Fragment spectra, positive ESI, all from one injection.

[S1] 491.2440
- 94.0420	7
- 131.0499	7 "C9H7O+"
- 137.0330	6
- 137.0606	100 "C8H9O2+"
- 138.0640	6
- 151.0750	7 "C9H11O2+"
- 159.0803	15 "C11H11O+"
- 161.0968	5 "C11H13O+"
- 163.0774	7
- 165.0961	4
- 173.0962	6 "C12H13O+"
- 175.0791	12
- 189.0909	22 "C12H13O2+"
- 205.1225	7 "C13H17O2+"
- 206.1306	5
- 267.1013	4 "C17H15O3+"
- 284.1027	5
- 299.1277	16 "C18H19O4+"
Identity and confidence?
Best ion formula, uncertain: C30H35O6+. (p = 0.81). Elutes at 315 s.

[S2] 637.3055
- 147.1176	9 "C11H15+"
- 239.0471	5 "C11H12O4P+"
- 295.1098	3
- 337.0245	38 "C11H15O8P2+"
- 338.0280	5
- 393.0868	41 "C15H23O8P2+"
- 394.0905	7
- 469.1183	9 "C21H27O8P2+"
- 470.1223	2
- 525.1805	42 "C25H35O8P2+"
- 526.1838	12
- 581.2427	100 "C29H43O8P2+"
- 582.2460	35
- 583.2494	6
- 637.3045	30 "precursor"
Best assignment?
Best ion formula, uncertain: C33H51O8P2+. (p = 0.58). Elutes at 410 s.
Possible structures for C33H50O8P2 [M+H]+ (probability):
  CC(C)(C)c1ccc(OP2(=O)OCC3(CO2)COP(=O)(Oc2ccc(C(C)(C)C)cc2C(C)(C)C)OC3)c(C(C)(C)C)c1, p=0.47
  something else, p=0.53

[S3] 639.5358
- 123.1189	6
- 135.1172	7 "C10H15+"
- 163.1471	9
- 181.1230	6 "C11H17O2+"
- 187.1516	8
- 215.1798	10 "C16H23+"
- 221.1510	9
- 235.1699	7 "C15H23O2+"
- 247.1720	18
- 249.1833	6
- 261.1893	8
- 275.2028	10
- 283.2631	13 "C18H35O2+"
- 311.2914	9
- 357.2796	100 "C24H37O2+"
- 358.2863	35 "C24H38O2+•"
- 636.1597	7
- 636.4506	11
Annotation?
Best ion formula, uncertain: C42H71O4+. A better scan would help confirm this. (p = 0.75). Elutes at 465 s.

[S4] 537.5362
- 281.2960	16 "C18H37N2+"
- 282.2805	100 "C18H36NO+"
- 283.2832	22
- 284.2850	3
- 299.3070	16 "C18H39N2O+"
- 300.3063	3
- 537.5366	4 "precursor"
Identity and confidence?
[M+H]+ of C34H68N2O2; a weak lead is N-[2-(hexadecanoylamino)ethyl]hexadecanamide, CCCCCCCCCCCCCCCC(=O)NCCNC(=O)CCCCCCCCCCCCCCC or something close to it. (p = 0.68). Elutes at 470 s.
Possible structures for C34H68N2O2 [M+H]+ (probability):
  N-[2-(hexadecanoylamino)ethyl]hexadecanamide, CCCCCCCCCCCCCCCC(=O)NCCNC(=O)CCCCCCCCCCCCCCC, p=0.68
  something else, p=0.32

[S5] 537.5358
- 254.2492	3
- 281.2971	16
- 282.2802	100 "C18H36NO+"
- 283.2828	28
- 284.2881	2
- 299.3063	24 "C18H39N2O+"
- 300.3105	5
- 537.5380	4 "precursor"
Best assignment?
[M+H]+ of C34H68N2O2; a weak lead is N-[2-(hexadecanoylamino)ethyl]hexadecanamide, CCCCCCCCCCCCCCCC(=O)NCCNC(=O)CCCCCCCCCCCCCCC or something close to it. (p = 0.68). Elutes at 472 s.
Possible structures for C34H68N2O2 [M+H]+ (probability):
  N-[2-(hexadecanoylamino)ethyl]hexadecanamide, CCCCCCCCCCCCCCCC(=O)NCCNC(=O)CCCCCCCCCCCCCCC, p=0.68
  something else, p=0.32

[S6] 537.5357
- 281.2965	16 "C18H37N2+"
- 282.2801	100 "C18H36NO+"
- 283.2841	19
- 299.3063	21 "C18H39N2O+"
- 300.3073	4
- 495.2987	4
- 537.5327	2 "precursor"
Identity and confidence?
[M+H]+ of C34H68N2O2; a weak lead is N-[2-(hexadecanoylamino)ethyl]hexadecanamide, CCCCCCCCCCCCCCCC(=O)NCCNC(=O)CCCCCCCCCCCCCCC or something close to it. Class: Fatty Acyls. (p = 0.68). Elutes at 475 s.
Possible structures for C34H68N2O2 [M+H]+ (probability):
  N-[2-(hexadecanoylamino)ethyl]hexadecanamide, CCCCCCCCCCCCCCCC(=O)NCCNC(=O)CCCCCCCCCCCCCCC, p=0.68
  something else, p=0.32

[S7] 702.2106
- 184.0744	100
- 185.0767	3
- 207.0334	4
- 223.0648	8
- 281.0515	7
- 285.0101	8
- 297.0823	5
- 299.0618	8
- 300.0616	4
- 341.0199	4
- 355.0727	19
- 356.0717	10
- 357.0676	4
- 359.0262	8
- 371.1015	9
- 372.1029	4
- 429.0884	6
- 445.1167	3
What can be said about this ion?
Likely siloxane background ion. A better scan would help confirm this. (p = 0.93). Elutes at 497 s.

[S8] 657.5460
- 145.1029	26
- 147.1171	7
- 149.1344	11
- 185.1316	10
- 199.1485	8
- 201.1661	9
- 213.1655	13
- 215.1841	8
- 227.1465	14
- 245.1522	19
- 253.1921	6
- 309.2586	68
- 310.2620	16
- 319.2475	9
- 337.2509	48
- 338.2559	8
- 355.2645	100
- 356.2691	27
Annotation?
Best ion formula, uncertain: C42H73O5+. A better scan would help confirm this. Elutes at 501 s.

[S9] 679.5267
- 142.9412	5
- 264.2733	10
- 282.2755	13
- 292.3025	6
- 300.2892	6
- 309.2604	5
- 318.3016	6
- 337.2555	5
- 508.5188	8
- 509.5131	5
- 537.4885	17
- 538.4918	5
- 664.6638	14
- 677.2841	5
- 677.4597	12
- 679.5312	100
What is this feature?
Best ion formula, uncertain: C42H72NaO5+. This ion alone may not settle the call. Elutes at 504 s.

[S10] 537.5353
- 157.1033	3
- 184.8893	6
- 254.2462	4
- 256.2674	4
- 264.2697	3
- 281.2970	14
- 282.2802	100 "C18H36NO+"
- 283.2823	23
- 284.2917	3
- 299.3078	24
- 300.2975	3
- 318.7899	3
- 356.0735	3
- 535.3235	4
What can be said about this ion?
[M+H]+ of C34H68N2O2; a weak lead is N-[2-(hexadecanoylamino)ethyl]hexadecanamide, CCCCCCCCCCCCCCCC(=O)NCCNC(=O)CCCCCCCCCCCCCCC or something close to it. Class: Fatty Acyls. A better scan would help confirm this. (p = 0.60). Elutes at 507 s.
Possible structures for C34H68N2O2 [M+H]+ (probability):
  N-[2-(hexadecanoylamino)ethyl]hexadecanamide, CCCCCCCCCCCCCCCC(=O)NCCNC(=O)CCCCCCCCCCCCCCC, p=0.60
  something else, p=0.40

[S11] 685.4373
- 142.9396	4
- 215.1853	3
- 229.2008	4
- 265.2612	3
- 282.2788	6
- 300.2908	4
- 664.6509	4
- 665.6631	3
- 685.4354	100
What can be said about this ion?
The ion is C42H63NaO4P+. This ion alone may not settle the call. Elutes at 515 s.

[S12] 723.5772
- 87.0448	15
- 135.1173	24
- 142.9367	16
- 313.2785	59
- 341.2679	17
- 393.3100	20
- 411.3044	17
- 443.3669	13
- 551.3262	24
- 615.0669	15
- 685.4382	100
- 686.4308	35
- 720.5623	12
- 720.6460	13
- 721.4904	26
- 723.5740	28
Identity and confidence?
Small ions: 135.1173 C10H15+, 87.0448 C4H7O2+. Elutes at 521 s.

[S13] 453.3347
- 121.0612	5
- 184.8910	4
- 187.0373	100 "C9H8NaO3+"
- 188.0404	13
- 453.3287	12
What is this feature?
Best ion formula, uncertain: C28H46NaO3+. This ion alone may not settle the call. (p = 0.70). Elutes at 523 s.

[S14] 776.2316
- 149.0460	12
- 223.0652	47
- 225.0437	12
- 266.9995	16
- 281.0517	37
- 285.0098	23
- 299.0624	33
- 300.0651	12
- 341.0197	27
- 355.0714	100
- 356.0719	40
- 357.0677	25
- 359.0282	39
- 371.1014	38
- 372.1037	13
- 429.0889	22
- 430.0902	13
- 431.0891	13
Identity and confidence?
Small ions: 149.0460 C6H5N4O+. Elutes at 526 s.

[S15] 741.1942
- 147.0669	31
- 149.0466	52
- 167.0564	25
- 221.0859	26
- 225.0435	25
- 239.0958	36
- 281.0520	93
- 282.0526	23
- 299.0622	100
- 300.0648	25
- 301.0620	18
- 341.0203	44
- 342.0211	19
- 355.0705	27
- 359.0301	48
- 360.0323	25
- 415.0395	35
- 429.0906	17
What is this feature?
Small ions: 167.0564 C6H7N4O2+, 147.0669 C7H7N4+. Elutes at 526 s.

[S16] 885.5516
- 547.2349	61 "C33H31N4O4+"
- 548.2373	26
- 549.2440	3
- 579.2570	6
- 606.2463	19 "C35H34N4O6+•"
- 607.2540	100 "C35H35N4O6+"
- 608.2562	32
- 609.2578	6
- 857.5631	6
- 858.5585	3
- 885.5518	49 "precursor"
Identity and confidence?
Likely formula C55H72N4O6 ([M+H]+, ion C55H73N4O6+). (p = 0.90). Elutes at 527 s.
Possible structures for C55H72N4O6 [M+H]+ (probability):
  C=CC1=C(C)C2=NC1=CC1=NC(=C(CC)C1=CO)C=c1[nH]c3c(c1C)C(=O)C(C(=O)OC)C=3C1=NC(=C2)C(C)C1CCC(=O)OCC=C(C)CCCC(C)CCCC(C)CCCC(C)C, p=0.30
  C=CC1=C(C)C2=NC1=CC1=NC(=CC3=NC4=C(C5=NC(=C2)C(C)C5CCC(=O)OCC=C(C)CCCC(C)CCCC(C)CCCC(C)C)C(O)(C(=O)OC)C(=O)C4=C3C)C(CC)=C1C, p=0.07
  C=CC1=C2C=C3N=C(C=c4[nH]c5c(c4C)C(=O)C(C(=O)OC)C=5C4=NC(=CC(=N2)C1=CO)C(C)C4CCC(=O)OCC=C(C)CCCC(C)CCCC(C)CCCC(C)C)C(CC)=C3C, p=0.04
  something else, p=0.59

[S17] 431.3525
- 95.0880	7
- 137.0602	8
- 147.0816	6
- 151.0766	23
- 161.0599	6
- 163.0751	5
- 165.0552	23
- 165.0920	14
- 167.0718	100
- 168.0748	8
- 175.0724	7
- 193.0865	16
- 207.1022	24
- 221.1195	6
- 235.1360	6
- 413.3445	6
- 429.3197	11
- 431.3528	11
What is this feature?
The ion is C28H47O3+. A better scan would help confirm this. Elutes at 528 s.

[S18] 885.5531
- 547.2350	70 "C33H31N4O4+"
- 548.2371	28
- 549.2404	5
- 575.2294	3
- 579.2579	8
- 580.2639	3
- 606.2471	26 "C35H34N4O6+•"
- 607.2548	100 "C35H35N4O6+"
- 608.2584	38
- 609.2620	12
- 857.5547	6
- 858.5546	3
- 885.5513	50 "precursor"
Annotation?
Likely formula C55H72N4O6 ([M+H]+, ion C55H73N4O6+). (p = 0.90). Elutes at 528 s.
Possible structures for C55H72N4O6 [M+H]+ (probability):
  C=CC1=C(C)C2=NC1=CC1=NC(=C(CC)C1=CO)C=c1[nH]c3c(c1C)C(=O)C(C(=O)OC)C=3C1=NC(=C2)C(C)C1CCC(=O)OCC=C(C)CCCC(C)CCCC(C)CCCC(C)C, p=0.30
  C=CC1=C(C)C2=NC1=CC1=NC(=CC3=NC4=C(C5=NC(=C2)C(C)C5CCC(=O)OCC=C(C)CCCC(C)CCCC(C)CCCC(C)C)C(O)(C(=O)OC)C(=O)C4=C3C)C(CC)=C1C, p=0.07
  C=CC1=C2C=C3N=C(C=c4[nH]c5c(c4C)C(=O)C(C(=O)OC)C=5C4=NC(=CC(=N2)C1=CO)C(C)C4CCC(=O)OCC=C(C)CCCC(C)CCCC(C)CCCC(C)C)C(CC)=C3C, p=0.04
  something else, p=0.59

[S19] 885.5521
- 547.2340	77 "C33H31N4O4+"
- 548.2380	27
- 549.2402	7
- 575.2308	3
- 579.2603	9 "C34H35N4O5+"
- 580.2600	3
- 606.2472	25 "C35H34N4O6+•"
- 607.2545	100 "C35H35N4O6+"
- 608.2568	40
- 609.2604	9
- 610.2656	2
- 857.5594	5 "C54H73N4O5+"
- 858.5643	2
- 885.5509	52 "precursor"
What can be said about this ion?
Likely formula C55H72N4O6 ([M+H]+, ion C55H73N4O6+). (p = 0.90). Elutes at 533 s.
Possible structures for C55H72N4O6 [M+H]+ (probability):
  C=CC1=C(C)C2=NC1=CC1=NC(=C(CC)C1=CO)C=c1[nH]c3c(c1C)C(=O)C(C(=O)OC)C=3C1=NC(=C2)C(C)C1CCC(=O)OCC=C(C)CCCC(C)CCCC(C)CCCC(C)C, p=0.30
  C=CC1=C(C)C2=NC1=CC1=NC(=CC3=NC4=C(C5=NC(=C2)C(C)C5CCC(=O)OCC=C(C)CCCC(C)CCCC(C)CCCC(C)C)C(O)(C(=O)OC)C(=O)C4=C3C)C(CC)=C1C, p=0.07
  C=CC1=C2C=C3N=C(C=c4[nH]c5c(c4C)C(=O)C(C(=O)OC)C=5C4=NC(=CC(=N2)C1=CO)C(C)C4CCC(=O)OCC=C(C)CCCC(C)CCCC(C)CCCC(C)C)C(CC)=C3C, p=0.04
  something else, p=0.59

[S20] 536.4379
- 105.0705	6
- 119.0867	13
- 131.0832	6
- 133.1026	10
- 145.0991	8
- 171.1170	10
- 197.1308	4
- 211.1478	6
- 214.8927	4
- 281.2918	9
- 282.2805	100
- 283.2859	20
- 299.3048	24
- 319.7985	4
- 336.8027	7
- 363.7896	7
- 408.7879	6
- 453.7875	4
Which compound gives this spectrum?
Small ions: 171.1170 C13H15+, 105.0705 C8H9+. Elutes at 533 s.

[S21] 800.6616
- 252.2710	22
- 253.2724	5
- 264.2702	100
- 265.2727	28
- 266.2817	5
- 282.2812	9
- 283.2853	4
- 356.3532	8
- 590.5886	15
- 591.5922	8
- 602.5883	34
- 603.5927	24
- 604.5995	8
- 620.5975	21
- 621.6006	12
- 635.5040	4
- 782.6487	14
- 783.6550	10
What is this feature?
The ion is C46H90NO9+. Elutes at 535 s.

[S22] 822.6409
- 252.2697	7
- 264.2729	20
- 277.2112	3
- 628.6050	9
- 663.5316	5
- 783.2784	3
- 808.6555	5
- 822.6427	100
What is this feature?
Best ion formula, uncertain: C46H89NNaO9+. This ion alone may not settle the call. Elutes at 538 s.

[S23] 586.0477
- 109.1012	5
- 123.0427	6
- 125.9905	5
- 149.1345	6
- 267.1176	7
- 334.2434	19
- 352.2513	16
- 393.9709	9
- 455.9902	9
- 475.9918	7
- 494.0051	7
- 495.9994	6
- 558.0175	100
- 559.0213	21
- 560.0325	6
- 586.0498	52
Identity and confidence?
Mass differences fit C2H4 to 558.0175. Small ions: 109.1012 C8H13+. Elutes at 553 s.

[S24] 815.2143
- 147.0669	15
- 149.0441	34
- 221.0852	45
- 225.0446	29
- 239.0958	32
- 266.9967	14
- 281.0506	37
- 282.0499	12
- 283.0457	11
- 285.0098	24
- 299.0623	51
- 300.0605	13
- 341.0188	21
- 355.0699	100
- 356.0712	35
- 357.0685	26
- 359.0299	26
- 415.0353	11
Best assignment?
Small ions: 147.0669 C7H7N4+. Elutes at 555 s.

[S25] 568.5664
- 109.1025	10
- 254.2850	7 "C17H36N+"
- 256.2674	8
- 266.2844	26 "C18H36N+"
- 282.2796	47 "C18H36NO+"
- 283.2882	15
- 284.2961	100 "C18H38NO+"
- 285.2991	25
- 299.3081	9
- 302.3069	12 "C18H40NO2+"
- 310.3105	43 "C20H40NO+"
- 311.3132	14
- 327.3404	8
- 532.5504	10
- 533.5480	8
- 550.5564	68 "C36H72NO2+"
- 551.5588	26
- 568.5660	8 "precursor"
Identity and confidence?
Likely the lipid Cer 36:0;O2 (C36H73NO3, [M+H]+). (p = 0.86). Elutes at 556 s.

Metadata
This injection: a blank or control run
